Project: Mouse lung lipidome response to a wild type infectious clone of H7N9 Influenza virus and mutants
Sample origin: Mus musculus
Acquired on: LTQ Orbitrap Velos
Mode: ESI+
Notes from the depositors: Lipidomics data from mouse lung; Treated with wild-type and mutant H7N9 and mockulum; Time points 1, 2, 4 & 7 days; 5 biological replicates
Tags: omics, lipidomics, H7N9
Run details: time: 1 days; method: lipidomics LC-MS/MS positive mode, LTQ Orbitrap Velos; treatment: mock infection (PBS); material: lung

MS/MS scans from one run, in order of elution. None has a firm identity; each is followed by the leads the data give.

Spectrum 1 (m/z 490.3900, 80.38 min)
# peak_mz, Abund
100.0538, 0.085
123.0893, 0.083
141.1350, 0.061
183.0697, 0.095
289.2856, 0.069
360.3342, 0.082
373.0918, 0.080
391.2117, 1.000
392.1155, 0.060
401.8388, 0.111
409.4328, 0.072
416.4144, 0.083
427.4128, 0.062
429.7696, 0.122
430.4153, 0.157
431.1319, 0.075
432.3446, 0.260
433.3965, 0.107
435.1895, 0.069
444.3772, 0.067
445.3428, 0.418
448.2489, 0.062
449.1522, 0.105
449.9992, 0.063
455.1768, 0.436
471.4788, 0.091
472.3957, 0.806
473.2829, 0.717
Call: Tentative composition C30H52NO4+. A better scan would help confirm this. Some main peaks are unassigned, so the spectrum may be mixed.

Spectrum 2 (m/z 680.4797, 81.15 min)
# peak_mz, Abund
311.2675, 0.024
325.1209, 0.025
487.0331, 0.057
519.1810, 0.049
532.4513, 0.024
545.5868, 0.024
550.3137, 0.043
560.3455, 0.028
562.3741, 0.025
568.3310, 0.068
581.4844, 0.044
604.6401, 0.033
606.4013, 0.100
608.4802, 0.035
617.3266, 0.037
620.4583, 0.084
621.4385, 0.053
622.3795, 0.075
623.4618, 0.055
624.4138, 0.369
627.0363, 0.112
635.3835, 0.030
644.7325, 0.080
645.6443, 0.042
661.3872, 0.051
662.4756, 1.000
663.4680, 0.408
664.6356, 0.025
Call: Tentative composition C42H67NO4P+. Another ion of the same compound would help confirm this.

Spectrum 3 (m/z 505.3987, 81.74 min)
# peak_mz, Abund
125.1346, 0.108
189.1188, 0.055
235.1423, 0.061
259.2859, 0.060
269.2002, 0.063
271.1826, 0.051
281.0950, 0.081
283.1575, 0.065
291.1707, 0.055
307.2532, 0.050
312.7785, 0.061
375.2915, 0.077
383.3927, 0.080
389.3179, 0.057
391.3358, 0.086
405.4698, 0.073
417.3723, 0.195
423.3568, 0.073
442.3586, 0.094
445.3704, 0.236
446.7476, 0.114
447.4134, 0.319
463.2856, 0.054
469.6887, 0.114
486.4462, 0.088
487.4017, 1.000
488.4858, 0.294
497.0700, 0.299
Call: Tentative composition C30H53N2O4+. A better scan would help confirm this. Some main peaks are unassigned, so the spectrum may be mixed.

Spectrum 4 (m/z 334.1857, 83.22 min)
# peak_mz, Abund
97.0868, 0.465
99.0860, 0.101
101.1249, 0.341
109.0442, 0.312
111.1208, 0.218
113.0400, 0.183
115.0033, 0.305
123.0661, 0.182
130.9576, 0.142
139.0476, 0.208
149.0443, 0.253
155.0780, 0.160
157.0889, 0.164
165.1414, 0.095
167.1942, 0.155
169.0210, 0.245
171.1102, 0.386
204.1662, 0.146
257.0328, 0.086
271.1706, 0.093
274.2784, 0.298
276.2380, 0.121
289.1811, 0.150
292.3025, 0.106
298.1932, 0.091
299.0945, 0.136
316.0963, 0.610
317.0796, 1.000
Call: Small ions: 115.0033 C4H3O4+. No confident formula. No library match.

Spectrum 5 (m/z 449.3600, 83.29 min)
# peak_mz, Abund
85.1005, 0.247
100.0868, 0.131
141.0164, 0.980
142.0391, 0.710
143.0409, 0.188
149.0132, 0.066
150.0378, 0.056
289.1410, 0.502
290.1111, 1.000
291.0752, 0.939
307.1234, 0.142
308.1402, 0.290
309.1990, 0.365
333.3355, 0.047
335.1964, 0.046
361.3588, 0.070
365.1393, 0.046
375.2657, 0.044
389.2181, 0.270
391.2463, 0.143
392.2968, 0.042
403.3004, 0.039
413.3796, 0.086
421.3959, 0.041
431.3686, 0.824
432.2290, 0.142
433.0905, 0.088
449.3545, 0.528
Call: Small ions: 100.0868 C4H10N3+, 85.1005 C6H13+. No confident formula. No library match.

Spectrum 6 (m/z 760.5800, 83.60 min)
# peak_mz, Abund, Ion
184.0238, 1.000, C7H6NO5+
281.1307, 0.144, C15H22O3P+
282.1917, 0.090, 
283.1023, 0.138, 
341.0837, 0.046, 
343.0564, 0.035, 
357.0437, 0.026, 
429.2481, 0.034, 
430.1649, 0.046, 
431.1685, 0.066, 
503.1641, 0.083, 
504.2782, 0.115, 
505.1165, 0.235, 
506.0676, 0.045, 
547.5243, 0.025, 
606.6504, 0.029, 
619.7156, 0.057, 
673.4095, 0.023, 
686.6805, 0.033, 
700.6440, 0.093, 
702.6525, 0.058, 
716.4734, 0.026, 
724.5421, 0.034, 
725.5730, 0.036, 
741.9595, 0.061, 
742.7162, 0.269, 
743.5725, 0.077, 
744.1741, 0.032, 
Call: Tentative composition C42H83NO8P+. A better scan would help confirm this. Confidence 0.58.

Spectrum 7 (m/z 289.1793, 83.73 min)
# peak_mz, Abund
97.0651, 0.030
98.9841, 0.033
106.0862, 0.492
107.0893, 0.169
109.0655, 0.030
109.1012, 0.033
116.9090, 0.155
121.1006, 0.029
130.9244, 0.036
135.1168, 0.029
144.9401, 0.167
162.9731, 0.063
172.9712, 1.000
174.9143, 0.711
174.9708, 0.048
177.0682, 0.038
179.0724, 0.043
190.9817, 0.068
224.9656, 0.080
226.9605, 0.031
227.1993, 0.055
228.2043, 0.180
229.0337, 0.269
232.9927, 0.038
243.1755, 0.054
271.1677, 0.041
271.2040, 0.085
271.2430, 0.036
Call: Tentative composition C18H25O3+. This spectrum alone may not be enough to confirm it. Some main peaks are unassigned, so the spectrum may be mixed.

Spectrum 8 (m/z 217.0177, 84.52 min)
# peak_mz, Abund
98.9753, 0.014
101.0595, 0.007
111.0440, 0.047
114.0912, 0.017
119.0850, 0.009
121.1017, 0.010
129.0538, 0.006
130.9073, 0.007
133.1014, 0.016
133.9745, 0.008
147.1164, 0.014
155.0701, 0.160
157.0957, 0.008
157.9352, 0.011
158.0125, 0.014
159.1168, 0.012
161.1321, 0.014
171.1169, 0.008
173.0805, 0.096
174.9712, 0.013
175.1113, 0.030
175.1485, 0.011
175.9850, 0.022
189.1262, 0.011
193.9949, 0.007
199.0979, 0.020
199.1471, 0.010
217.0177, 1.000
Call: Small ions: 111.0440 C6H7O2+. No confident formula. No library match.

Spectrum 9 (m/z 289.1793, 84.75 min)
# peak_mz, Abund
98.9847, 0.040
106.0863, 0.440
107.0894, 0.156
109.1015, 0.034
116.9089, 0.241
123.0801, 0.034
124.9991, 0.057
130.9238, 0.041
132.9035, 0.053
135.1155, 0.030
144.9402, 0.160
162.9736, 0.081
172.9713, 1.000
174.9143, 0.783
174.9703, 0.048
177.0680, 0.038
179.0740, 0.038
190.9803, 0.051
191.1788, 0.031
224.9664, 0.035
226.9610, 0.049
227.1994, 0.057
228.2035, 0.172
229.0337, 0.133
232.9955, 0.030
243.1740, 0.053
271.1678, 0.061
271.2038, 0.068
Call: Tentative composition C18H25O3+. This spectrum alone may not be enough to confirm it. Some main peaks are unassigned, so the spectrum may be mixed.

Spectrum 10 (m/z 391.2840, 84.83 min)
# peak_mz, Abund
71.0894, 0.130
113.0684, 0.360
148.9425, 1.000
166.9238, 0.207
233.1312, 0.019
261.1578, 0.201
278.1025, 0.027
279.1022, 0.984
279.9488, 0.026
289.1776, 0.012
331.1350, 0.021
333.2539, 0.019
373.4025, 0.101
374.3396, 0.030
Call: Tentative composition C24H39O4+. A better scan would help confirm this. Some main peaks are unassigned, so the spectrum may be mixed.

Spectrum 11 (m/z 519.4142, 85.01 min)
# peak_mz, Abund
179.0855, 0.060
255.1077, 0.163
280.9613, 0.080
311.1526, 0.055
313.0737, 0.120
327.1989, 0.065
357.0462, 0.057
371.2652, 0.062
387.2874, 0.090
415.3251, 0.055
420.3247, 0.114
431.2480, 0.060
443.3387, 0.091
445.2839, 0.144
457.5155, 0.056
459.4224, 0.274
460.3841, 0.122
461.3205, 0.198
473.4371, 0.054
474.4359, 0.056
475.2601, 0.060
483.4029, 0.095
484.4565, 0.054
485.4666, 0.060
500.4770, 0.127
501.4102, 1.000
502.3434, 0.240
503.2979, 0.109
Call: Tentative composition C31H55N2O4+.

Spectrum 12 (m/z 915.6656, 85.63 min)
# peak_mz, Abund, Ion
455.3707, 0.027, 
467.3101, 0.010, 
469.3628, 1.000, C29H50NaO3+
470.0954, 0.016, 
517.3191, 0.010, 
631.6201, 0.012, 
669.7273, 0.013, 
685.5607, 0.010, 
725.6893, 0.019, 
769.5941, 0.014, 
785.6726, 0.020, 
799.7052, 0.011, 
811.4500, 0.017, 
815.9004, 0.011, 
830.7289, 0.030, 
837.5627, 0.010, 
851.8439, 0.012, 
854.1901, 0.010, 
855.6821, 0.084, 
857.3115, 0.024, 
858.0336, 0.027, 
873.1891, 0.011, 
879.9598, 0.025, 
897.0996, 0.036, 
897.8527, 0.123, 
898.8820, 0.043, 
Call: Tentative composition C56H92NaO8+. Confidence 0.57.

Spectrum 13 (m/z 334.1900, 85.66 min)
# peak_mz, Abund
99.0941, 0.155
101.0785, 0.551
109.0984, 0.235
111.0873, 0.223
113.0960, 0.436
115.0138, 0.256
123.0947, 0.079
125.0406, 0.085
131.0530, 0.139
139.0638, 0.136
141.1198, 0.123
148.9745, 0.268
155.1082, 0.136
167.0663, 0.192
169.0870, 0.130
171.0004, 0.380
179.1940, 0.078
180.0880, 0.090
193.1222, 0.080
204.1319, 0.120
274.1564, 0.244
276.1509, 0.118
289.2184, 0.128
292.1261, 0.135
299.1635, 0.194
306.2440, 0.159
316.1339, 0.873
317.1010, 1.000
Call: Small ions: 113.0960 C7H13O+. No confident formula. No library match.

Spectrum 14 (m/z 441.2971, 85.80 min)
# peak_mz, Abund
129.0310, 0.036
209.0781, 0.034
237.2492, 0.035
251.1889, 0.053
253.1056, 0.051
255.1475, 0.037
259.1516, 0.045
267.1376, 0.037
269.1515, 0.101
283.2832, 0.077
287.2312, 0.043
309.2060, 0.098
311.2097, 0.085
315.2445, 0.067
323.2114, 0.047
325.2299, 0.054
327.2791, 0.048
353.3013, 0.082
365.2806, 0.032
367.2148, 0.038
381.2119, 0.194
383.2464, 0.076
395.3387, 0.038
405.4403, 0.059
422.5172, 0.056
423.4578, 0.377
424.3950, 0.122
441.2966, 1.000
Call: Composition C26H42NaO4+; not identified further. Another ion of the same compound would help confirm this.

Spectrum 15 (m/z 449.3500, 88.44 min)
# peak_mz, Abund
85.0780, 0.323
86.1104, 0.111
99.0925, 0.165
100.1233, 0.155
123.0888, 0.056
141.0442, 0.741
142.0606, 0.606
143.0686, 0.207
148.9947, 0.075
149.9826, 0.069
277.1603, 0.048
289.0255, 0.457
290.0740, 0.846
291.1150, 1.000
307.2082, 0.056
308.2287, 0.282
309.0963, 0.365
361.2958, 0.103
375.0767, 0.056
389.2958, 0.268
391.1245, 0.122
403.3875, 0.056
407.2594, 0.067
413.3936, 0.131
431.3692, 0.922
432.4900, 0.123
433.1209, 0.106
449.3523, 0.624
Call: Small ions: 142.0606 C5H8N3O2+, 141.0442 C9H5N2+, 99.0925 C5H11N2+. No confident formula. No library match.

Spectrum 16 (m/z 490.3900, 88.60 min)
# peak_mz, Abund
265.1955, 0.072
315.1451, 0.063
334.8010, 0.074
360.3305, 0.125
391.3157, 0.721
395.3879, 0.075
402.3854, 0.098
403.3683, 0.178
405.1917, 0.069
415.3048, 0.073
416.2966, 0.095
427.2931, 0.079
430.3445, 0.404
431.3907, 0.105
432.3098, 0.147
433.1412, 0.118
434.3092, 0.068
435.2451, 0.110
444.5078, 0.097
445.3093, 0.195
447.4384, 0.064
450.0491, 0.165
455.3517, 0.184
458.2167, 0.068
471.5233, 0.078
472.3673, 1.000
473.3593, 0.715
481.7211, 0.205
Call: Tentative composition C30H52NO4+. A better scan would help confirm this.

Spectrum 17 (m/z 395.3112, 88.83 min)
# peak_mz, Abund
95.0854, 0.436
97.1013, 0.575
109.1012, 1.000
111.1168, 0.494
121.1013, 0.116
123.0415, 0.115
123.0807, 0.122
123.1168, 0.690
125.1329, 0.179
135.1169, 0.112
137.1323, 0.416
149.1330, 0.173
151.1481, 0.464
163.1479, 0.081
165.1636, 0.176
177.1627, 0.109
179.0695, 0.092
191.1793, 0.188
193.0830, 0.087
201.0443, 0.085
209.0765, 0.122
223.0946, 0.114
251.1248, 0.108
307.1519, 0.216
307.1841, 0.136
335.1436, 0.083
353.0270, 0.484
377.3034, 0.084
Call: Small ions: 165.1636 C12H21+, 163.1479 C12H19+, 151.1481 C11H19+, 149.1330 C11H17+, 137.1323 C10H17+, 135.1169 C10H15+, 125.1329 C9H17+, 123.1168 C9H15+, 123.0807 C8H11O+, 121.1013 C9H13+, 111.1168 C8H15+, 109.1012 C8H13+, 97.1013 C7H13+, 95.0854 C7H11+. Candidate ion formulas, none certain: C19H43N2O6+ (79% of fragment height). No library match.

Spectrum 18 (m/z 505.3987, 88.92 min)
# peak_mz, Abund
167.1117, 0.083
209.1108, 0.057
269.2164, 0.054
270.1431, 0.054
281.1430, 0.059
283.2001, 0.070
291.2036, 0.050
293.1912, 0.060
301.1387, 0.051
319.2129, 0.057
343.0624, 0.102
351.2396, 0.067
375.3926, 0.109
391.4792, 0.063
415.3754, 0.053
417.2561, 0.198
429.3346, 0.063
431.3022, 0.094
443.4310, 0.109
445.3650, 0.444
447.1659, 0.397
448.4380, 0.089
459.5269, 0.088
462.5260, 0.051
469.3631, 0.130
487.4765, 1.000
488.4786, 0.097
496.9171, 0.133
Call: Tentative composition C30H53N2O4+. A better scan would help confirm this. Some main peaks are unassigned, so the spectrum may be mixed.

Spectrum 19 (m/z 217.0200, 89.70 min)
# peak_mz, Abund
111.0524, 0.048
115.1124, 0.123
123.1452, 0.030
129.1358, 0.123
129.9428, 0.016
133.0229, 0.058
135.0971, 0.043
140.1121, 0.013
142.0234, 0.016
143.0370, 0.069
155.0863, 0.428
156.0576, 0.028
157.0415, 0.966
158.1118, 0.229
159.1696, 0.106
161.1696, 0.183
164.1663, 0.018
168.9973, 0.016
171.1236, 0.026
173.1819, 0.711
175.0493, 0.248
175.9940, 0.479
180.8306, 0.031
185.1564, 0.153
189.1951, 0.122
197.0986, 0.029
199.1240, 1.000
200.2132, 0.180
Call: No confident formula. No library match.
